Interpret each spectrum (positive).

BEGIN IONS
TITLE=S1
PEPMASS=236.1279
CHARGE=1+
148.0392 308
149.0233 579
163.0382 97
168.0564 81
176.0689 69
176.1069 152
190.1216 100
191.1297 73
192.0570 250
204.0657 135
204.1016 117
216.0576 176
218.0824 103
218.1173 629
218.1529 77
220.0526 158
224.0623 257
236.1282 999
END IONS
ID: Likely formula C13H17NO3 ([M+H]+, ion C13H18NO3+). This scan alone may not settle the call. RT 9.2 min.
Peak formulas, by exact mass: m/z 148.0392 C8H6NO2+ (loss of C5H12O) | m/z 149.0233 C8H5O3+ (loss of C5H13N) | m/z 163.0382 C9H7O3+ (loss of C4H11N) | m/z 168.0564 C12H8O+• | m/z 176.1069 C11H14NO+ (loss of C2H4O2) | m/z 190.1216 C12H16NO+ (loss of CH2O2) | m/z 191.1297 C12H17NO+• | m/z 204.1016 C12H14NO2+ (loss of CH4O) | m/z 218.1173 C13H16NO2+ (loss of H2O) | m/z 236.1282 C13H18NO3+ precursor

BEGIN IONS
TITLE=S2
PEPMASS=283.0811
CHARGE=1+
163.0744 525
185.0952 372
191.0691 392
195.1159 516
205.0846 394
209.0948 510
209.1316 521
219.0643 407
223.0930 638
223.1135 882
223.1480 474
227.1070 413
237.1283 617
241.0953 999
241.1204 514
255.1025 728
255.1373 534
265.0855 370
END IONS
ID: The ion is C13H15O7+. This scan alone may not settle the call. RT 9.3 min.

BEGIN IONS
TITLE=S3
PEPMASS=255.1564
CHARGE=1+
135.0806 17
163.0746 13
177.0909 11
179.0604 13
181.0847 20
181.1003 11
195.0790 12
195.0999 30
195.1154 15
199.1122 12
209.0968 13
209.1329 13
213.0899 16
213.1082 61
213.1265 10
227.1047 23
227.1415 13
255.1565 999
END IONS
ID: Neutral losses: C3H6 to 213.1082. RT 9.4 min.

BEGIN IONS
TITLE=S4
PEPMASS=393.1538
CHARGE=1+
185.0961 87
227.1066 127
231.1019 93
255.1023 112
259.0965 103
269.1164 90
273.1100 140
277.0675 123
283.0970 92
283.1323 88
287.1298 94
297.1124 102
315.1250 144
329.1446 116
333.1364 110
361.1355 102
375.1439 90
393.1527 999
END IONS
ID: Best ion formula, uncertain: C20H25O8+. RT 9.4 min.
Peak formulas, by exact mass: m/z 185.0961 C13H13O+ | m/z 227.1066 C15H15O2+ | m/z 231.1019 C14H15O3+ | m/z 259.0965 C15H15O4+ | m/z 269.1164 C17H17O3+ | m/z 283.1323 C18H19O3+ | m/z 297.1124 C18H17O4+ (loss of C2H8O4) | m/z 375.1439 C20H23O7+ (loss of H2O) | m/z 393.1527 C20H25O8+ precursor

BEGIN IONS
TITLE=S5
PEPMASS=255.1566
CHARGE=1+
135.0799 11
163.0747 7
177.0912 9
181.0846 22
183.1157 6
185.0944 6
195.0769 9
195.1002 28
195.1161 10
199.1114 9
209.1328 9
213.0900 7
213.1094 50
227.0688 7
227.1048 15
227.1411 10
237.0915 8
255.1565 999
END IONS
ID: Neutral losses: C3H6 to 213.1094. Small ions: 135.0799 C9H11O+. RT 9.6 min.

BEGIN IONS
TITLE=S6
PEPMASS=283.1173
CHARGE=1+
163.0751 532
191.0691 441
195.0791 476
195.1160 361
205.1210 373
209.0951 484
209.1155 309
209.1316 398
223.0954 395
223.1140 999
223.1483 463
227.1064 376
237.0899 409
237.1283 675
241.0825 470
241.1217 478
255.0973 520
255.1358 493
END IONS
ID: Best ion formula, uncertain: C14H19O6+. This scan alone may not settle the call. RT 9.6 min.

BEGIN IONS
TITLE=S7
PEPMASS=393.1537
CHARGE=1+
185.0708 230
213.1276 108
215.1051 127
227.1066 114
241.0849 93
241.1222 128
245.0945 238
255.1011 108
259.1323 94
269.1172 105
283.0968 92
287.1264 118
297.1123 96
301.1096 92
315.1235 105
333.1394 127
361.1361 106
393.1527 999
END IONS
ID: Best ion formula, uncertain: C20H25O8+. This scan alone may not settle the call. RT 9.7 min.
Peak formulas, by exact mass: m/z 213.1276 C15H17O+ | m/z 227.1066 C15H15O2+ | m/z 241.0849 C15H13O3+ | m/z 241.1222 C16H17O2+ | m/z 255.1011 C16H15O3+ | m/z 259.1323 C16H19O3+ | m/z 269.1172 C17H17O3+ | m/z 283.0968 C17H15O4+ | m/z 287.1264 C17H19O4+ | m/z 297.1123 C18H17O4+ (loss of C2H8O4) | m/z 393.1527 C20H25O8+ precursor

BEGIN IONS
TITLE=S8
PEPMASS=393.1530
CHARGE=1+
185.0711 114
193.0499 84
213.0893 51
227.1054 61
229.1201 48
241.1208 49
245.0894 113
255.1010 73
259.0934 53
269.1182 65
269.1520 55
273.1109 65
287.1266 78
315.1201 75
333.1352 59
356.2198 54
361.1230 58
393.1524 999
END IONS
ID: Best ion formula, uncertain: C18H26NaO8+. This scan alone may not settle the call. RT 9.8 min.
Peak formulas, by exact mass: m/z 193.0499 C10H9O4+ | m/z 227.1054 C15H15O2+ | m/z 229.1201 C13H18NaO2+ | m/z 255.1010 C16H15O3+ | m/z 259.0934 C13H16NaO4+ | m/z 273.1109 C16H17O4+ | m/z 287.1266 C17H19O4+ | m/z 315.1201 C16H20NaO5+ (loss of C2H6O3) | m/z 393.1524 C18H26NaO8+ precursor

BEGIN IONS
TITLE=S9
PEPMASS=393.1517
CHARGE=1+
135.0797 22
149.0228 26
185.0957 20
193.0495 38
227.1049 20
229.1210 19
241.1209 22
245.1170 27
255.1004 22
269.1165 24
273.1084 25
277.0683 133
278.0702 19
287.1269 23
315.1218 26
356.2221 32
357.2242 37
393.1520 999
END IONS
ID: Best ion formula, uncertain: C18H26NaO8+. RT 10.0 min.
Peak formulas, by exact mass: m/z 135.0797 C9H11O+ | m/z 149.0228 C8H5O3+ | m/z 185.0957 C13H13O+ | m/z 193.0495 C10H9O4+ | m/z 229.1210 C15H17O2+ | m/z 241.1209 C16H17O2+ | m/z 245.1170 C15H17O3+ | m/z 255.1004 C16H15O3+ | m/z 269.1165 C17H17O3+ | m/z 273.1084 C14H18NaO4+ | m/z 277.0683 C12H14NaO6+ | m/z 287.1269 C17H19O4+ | m/z 315.1218 C18H19O5+ (loss of H7NaO3) | m/z 393.1520 C18H26NaO8+ precursor

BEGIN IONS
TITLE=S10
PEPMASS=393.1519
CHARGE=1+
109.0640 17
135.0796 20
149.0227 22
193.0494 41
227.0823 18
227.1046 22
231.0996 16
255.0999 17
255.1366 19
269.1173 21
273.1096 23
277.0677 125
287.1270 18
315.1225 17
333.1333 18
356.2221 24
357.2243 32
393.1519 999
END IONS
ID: Likely formula C18H26O8 ([M+Na]+, ion C18H26NaO8+). This scan alone may not settle the call. RT 10.0 min.
Peak formulas, by exact mass: m/z 109.0640 C7H9O+ | m/z 135.0796 C9H11O+ | m/z 149.0227 C8H5O3+ | m/z 193.0494 C10H9O4+ | m/z 227.1046 C13H16NaO2+ | m/z 231.0996 C12H16NaO3+ | m/z 255.1366 C17H19O2+ | m/z 269.1173 C17H17O3+ | m/z 273.1096 C14H18NaO4+ | m/z 277.0677 C12H14NaO6+ | m/z 287.1270 C17H19O4+ | m/z 315.1225 C18H19O5+ (loss of H7NaO3) | m/z 333.1333 C18H21O6+ (loss of H5NaO2) | m/z 393.1519 C18H26NaO8+ precursor

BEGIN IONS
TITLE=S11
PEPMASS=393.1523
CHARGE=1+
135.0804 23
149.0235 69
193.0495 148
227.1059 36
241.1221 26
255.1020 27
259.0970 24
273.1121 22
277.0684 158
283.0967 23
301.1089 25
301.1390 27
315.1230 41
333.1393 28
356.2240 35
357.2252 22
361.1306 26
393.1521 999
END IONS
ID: Best ion formula, uncertain: C18H26NaO8+. RT 10.2 min.
Peak formulas, by exact mass: m/z 135.0804 C9H11O+ | m/z 149.0235 C8H5O3+ | m/z 193.0495 C10H9O4+ | m/z 227.1059 C15H15O2+ | m/z 241.1221 C16H17O2+ | m/z 255.1020 C16H15O3+ | m/z 259.0970 C15H15O4+ | m/z 273.1121 C16H17O4+ | m/z 277.0684 C12H14NaO6+ | m/z 283.0967 C17H15O4+ | m/z 315.1230 C18H19O5+ (loss of H7NaO3) | m/z 393.1521 C18H26NaO8+ precursor

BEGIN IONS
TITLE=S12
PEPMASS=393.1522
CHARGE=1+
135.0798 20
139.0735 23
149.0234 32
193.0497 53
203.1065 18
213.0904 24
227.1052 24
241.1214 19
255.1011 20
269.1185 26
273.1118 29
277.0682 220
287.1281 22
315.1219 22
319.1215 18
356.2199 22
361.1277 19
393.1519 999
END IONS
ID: Likely formula C18H26O8 ([M+Na]+, ion C18H26NaO8+). This scan alone may not settle the call. RT 10.2 min.
Peak formulas, by exact mass: m/z 135.0798 C9H11O+ | m/z 139.0735 C6H12NaO2+ | m/z 149.0234 C8H5O3+ | m/z 193.0497 C10H9O4+ | m/z 203.1065 C13H15O2+ | m/z 213.0904 C14H13O2+ | m/z 241.1214 C16H17O2+ | m/z 255.1011 C16H15O3+ | m/z 273.1118 C16H17O4+ | m/z 277.0682 C12H14NaO6+ | m/z 287.1281 C17H19O4+ | m/z 315.1219 C18H19O5+ (loss of H7NaO3) | m/z 393.1519 C18H26NaO8+ precursor

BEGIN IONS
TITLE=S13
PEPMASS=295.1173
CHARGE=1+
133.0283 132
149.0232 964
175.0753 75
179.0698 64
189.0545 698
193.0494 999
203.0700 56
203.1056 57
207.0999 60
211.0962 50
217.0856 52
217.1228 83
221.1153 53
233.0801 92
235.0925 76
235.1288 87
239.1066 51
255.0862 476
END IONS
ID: Formula candidates: C15H19O6+ (74% of fragment height). Top candidate: [M+H]+ of C15H18O6. Assuming C15H19O6+: peaks explained: 255.0862 C12H15O6+, 233.0801 C13H13O4+, 217.1228 C14H17O2+, 217.0856 C13H13O3+, 211.0962 C11H15O4+, 203.1056 C13H15O2+, 203.0700 C12H11O3+, 193.0494 C10H9O4+, 189.0545 C11H9O3+, 179.0698 C10H11O3+, 175.0753 C11H11O2+, 149.0232 C8H5O3+, 133.0283 C8H5O2+. RT 10.3 min.

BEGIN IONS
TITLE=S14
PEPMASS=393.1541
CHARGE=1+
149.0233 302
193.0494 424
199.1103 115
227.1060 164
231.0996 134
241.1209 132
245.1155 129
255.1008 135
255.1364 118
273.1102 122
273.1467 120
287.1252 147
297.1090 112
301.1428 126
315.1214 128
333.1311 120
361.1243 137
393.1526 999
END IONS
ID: Likely formula C20H24O8 ([M+H]+, ion C20H25O8+). RT 10.7 min.

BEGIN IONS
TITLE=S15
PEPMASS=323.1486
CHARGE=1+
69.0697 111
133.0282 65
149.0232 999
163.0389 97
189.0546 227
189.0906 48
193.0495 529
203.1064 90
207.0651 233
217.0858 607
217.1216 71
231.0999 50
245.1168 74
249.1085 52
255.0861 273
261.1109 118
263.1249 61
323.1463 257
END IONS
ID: Likely formula C17H22O6 ([M+H]+, ion C17H23O6+). RT 10.7 min.
Peak formulas, by exact mass: m/z 69.0697 C5H9+ | m/z 133.0282 C8H5O2+ | m/z 149.0232 C8H5O3+ | m/z 163.0389 C9H7O3+ | m/z 189.0546 C11H9O3+ | m/z 189.0906 C12H13O2+ | m/z 193.0495 C10H9O4+ | m/z 203.1064 C13H15O2+ | m/z 207.0651 C11H11O4+ | m/z 217.0858 C13H13O3+ | m/z 217.1216 C14H17O2+ | m/z 245.1168 C15H17O3+ (loss of C2H6O3) | m/z 255.0861 C12H15O6+ (loss of C5H8) | m/z 261.1109 C15H17O4+ (loss of C2H6O2) | m/z 323.1463 C17H23O6+ precursor

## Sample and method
Source given for the study: environmental samples
Acquired on: Q Exactive
Preparation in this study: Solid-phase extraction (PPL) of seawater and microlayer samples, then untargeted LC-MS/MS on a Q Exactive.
Extract: solid-phase extraction (PPL)
Material: dissolved organic matter
Setting: seaspray mesocosm
Project: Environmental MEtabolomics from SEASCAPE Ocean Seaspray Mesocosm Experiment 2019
